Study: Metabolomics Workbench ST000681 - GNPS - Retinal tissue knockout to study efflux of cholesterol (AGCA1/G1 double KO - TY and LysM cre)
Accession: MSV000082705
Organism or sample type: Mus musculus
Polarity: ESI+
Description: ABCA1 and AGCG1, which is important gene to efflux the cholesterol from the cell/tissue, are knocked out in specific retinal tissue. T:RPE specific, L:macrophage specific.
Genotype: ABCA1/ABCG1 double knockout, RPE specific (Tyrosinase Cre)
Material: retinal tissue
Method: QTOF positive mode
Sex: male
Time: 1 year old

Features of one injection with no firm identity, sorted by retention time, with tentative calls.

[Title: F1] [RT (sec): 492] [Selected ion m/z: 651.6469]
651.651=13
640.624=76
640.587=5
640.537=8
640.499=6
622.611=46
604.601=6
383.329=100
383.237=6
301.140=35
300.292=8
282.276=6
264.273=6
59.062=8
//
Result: Reads as inorganic or metal-containing ion. This scan alone may not settle the call. (p = 0.61)

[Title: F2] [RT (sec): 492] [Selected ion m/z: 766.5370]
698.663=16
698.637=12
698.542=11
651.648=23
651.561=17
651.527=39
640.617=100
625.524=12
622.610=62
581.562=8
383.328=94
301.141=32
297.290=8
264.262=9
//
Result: Tentative composition C43H77NO8P+.

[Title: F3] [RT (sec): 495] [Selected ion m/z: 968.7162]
968.707=100 "C58H99NO8P+ precursor"
909.632=6 "C55H90O8P+ (C3H9N lost)"
785.643=6
664.582=42
664.483=1
664.449=5 "C41H63NO4P+"
647.561=18 "C41H75O5+"
629.551=32 "C41H73O4+"
608.405=1
552.330=1
363.289=20 "C23H39O3+"
341.304=31 "C21H41O3+"
289.251=6 "C20H33O+"
271.242=3 "C20H31+"
//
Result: Likely the lipid PC 50:9 (C58H98NO8P, [M+H]+). This scan alone may not settle the call. (p = 0.71)

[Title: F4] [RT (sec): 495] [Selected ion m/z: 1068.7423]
1068.738=100 "C64H104NNaO8P+ precursor"
1065.324=3
1018.729=5
1010.662=1
1009.665=26 "C61H95NaO8P+ (C3H9N lost)"
968.705=1
946.729=1
886.672=1
885.673=17
863.692=1
//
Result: C64H104NNaO8P+; most likely C64H104NO8P as [M+Na]+. No structure assigned. This scan alone may not settle the call. (p = 0.72)

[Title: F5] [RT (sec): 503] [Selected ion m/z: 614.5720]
614.573=16 "C37H76NO5+ precursor"
597.546=3
579.536=100 "C37H71O4+ (H2O + NH3 lost)"
341.306=17 "C21H41O3+"
327.290=3
313.275=17 "C19H37O3+"
//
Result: C37H76NO5+; most likely C37H72O5 as [M+NH4]+. No structure assigned. (p = 0.89)

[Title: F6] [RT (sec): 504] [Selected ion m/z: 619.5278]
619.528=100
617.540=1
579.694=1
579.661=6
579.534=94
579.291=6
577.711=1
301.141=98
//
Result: The ion is C37H72NaO5+. This ion alone may not settle the call.

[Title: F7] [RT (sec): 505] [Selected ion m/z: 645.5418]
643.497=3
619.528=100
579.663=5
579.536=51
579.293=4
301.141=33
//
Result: Tentative composition C39H74NaO5+.

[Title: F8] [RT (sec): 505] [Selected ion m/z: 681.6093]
677.638=2
677.552=44
664.457=9
645.572=100
619.528=6
608.395=2
605.618=1
604.604=1
579.536=8 "C37H71O4+"
496.272=1
59.063=14
//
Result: Tentative composition C41H81N2O5+. This ion alone may not settle the call. (p = 0.50)

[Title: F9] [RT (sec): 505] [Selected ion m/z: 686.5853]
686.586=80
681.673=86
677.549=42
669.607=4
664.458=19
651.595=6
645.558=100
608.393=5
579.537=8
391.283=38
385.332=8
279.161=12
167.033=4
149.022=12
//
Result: The ion is C42H81KNO3+. This ion alone may not settle the call.

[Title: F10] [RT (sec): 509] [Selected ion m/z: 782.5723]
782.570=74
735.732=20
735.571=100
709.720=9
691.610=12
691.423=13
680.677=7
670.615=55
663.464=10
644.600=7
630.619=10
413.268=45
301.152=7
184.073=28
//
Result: Tentative composition C44H81NO8P+.

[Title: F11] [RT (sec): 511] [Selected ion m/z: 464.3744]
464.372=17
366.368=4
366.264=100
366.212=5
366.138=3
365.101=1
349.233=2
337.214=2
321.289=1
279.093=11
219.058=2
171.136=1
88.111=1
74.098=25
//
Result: Ranked ion formulas (unconfirmed): C28H50NO4+ (score 0.21, explains 34%).

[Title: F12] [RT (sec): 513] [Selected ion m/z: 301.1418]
301.141=100 "C16H22NaO4+ precursor"
149.023=93 "C8H5O3+"
121.028=11 "C7H5O2+"
//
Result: C16H22NaO4+; most likely C16H22O4 as [M+Na]+. No structure assigned. This ion alone may not settle the call. (p = 0.90)

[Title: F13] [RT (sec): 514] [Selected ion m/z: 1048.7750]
1048.772=100 "C64H107NO8P+ precursor"
1045.427=9
948.748=5
758.227=1
738.542=1
184.072=18 "C5H15NO4P+"
124.999=1 "C2H6O4P+"
//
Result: Tentative composition C64H107NO8P+. (p = 0.52)

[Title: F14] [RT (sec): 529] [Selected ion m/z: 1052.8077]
1052.797=100 "C64H111NO8P+ precursor"
1049.439=1
785.609=10
607.567=20 "C39H75O4+"
478.388=1
185.077=1
184.073=6 "C5H15NO4P+"
//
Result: A weak lead: PC 56:9, C64H110NO8P, [M+H]+. (p = 0.57)

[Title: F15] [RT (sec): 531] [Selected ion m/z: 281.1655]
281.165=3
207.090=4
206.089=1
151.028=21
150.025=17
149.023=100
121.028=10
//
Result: C16H23O4+; most likely C16H22O4 as [M+H]+. No structure assigned. Class: Benzene and substituted derivatives. The selected precursor is its M+2 isotope peak. (p = 0.87)

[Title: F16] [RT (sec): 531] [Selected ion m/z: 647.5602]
647.558=100 "C39H76NaO5+ precursor"
645.483=1
642.600=7
642.528=1
612.599=6
607.567=79
605.638=1
579.535=12
579.294=2
413.267=5
391.288=1
341.304=15 "C21H41O3+"
301.140=16
//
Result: Tentative composition C39H76NaO5+.

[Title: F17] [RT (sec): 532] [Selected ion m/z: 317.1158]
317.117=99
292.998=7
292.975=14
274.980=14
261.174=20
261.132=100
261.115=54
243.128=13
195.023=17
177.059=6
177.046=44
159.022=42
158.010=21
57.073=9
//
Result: Tentative composition C16H22KO4+. This ion alone may not settle the call. Some main peaks are unassigned, so the spectrum may be mixed.

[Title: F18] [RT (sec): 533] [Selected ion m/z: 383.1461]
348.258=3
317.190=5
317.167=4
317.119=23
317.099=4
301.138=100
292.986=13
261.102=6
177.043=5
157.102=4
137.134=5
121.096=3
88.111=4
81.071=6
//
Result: Tentative composition C20H24NaO6+. Some main peaks are unassigned, so the spectrum may be mixed.

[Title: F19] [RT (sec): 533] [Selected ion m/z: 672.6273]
672.626=100 "C42H83NNaO3+ precursor"
670.483=1
632.633=28
632.485=1
614.619=2
602.627=1
396.258=1
383.329=9
317.112=1
301.140=5
282.274=2
264.269=13 "C18H34N+"
252.266=1
//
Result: A weak lead: Cer 42:1;O2, C42H83NO3, [M+Na]+. This ion alone may not settle the call. (p = 0.51)

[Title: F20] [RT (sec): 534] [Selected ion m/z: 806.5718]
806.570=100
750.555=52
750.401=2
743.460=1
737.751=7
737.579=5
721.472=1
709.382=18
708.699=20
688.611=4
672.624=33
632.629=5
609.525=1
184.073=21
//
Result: Tentative composition C46H81NO8P+.

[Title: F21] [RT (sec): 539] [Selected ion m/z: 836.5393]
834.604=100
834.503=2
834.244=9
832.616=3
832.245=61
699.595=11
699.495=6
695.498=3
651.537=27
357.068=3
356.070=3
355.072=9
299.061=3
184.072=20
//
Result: Tentative composition C46H79NO10P+. This scan alone may not settle the call. Some main peaks are unassigned, so the spectrum may be mixed.

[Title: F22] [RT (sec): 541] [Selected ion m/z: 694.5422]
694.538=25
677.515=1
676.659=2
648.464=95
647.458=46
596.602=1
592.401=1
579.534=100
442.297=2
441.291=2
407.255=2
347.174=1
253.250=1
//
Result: Tentative composition C37H77NO8P+. This scan alone may not settle the call. Some main peaks are unassigned, so the spectrum may be mixed.

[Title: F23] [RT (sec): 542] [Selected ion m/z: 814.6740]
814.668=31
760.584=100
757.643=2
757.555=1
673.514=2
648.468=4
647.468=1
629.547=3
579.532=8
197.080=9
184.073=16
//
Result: Tentative composition C54H88NO4+. This scan alone may not settle the call. Some main peaks are unassigned, so the spectrum may be mixed.

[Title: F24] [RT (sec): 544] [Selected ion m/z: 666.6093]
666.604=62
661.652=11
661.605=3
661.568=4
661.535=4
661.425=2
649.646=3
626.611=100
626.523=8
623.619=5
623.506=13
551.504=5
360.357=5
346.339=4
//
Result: Reads as inorganic or metal-containing ion. (p = 0.80)

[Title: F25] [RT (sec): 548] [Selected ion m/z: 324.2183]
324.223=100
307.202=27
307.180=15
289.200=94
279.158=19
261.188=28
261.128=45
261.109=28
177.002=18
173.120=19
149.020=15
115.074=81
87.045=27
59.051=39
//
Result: By mass alone: 87.045 C4H7O2+.

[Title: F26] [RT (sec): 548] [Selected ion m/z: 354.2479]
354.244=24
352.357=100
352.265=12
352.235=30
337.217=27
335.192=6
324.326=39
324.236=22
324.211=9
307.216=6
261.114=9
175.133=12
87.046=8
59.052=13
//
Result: Tentative composition C16H36NO7+. This spectrum alone may not be enough to confirm it. Some main peaks are unassigned, so the spectrum may be mixed.

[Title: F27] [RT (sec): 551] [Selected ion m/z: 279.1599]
279.160=13 "C16H23O4+ precursor"
205.086=17 "C12H13O3+ (C4H10O lost)"
150.008=1
149.822=5
149.023=100 "C8H5O3+"
121.029=13 "C7H5O2+"
93.034=1
65.040=2
57.072=3
//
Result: Likely Dibutyl phthalate, CCCCOC(=O)c1ccccc1C(=O)OCCCC or a close isomer (C16H22O4, [M+H]+). (p = 0.81).
Candidates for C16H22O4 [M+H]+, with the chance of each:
Dibutyl phthalate, CCCCOC(=O)c1ccccc1C(=O)OCCCC 0.81
Diisobutyl phthalate, CC(C)COC(=O)c1ccccc1C(=O)OCC(C)C 0.06
none of these 0.13

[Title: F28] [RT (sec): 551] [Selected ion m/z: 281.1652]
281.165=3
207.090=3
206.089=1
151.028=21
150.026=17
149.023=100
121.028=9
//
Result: Tentatively Dibutyl phthalate, CCCCOC(=O)c1ccccc1C(=O)OCCCC or a related isomer (C16H22O4, [M+H]+). The selected precursor is its M+2 isotope peak. (p = 0.66)

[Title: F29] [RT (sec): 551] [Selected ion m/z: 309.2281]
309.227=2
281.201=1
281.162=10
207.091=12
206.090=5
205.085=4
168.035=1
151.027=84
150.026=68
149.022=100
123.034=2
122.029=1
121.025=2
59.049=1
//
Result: Tentative composition C15H33O6+. This spectrum alone may not be enough to confirm it. Some main peaks are unassigned, so the spectrum may be mixed.
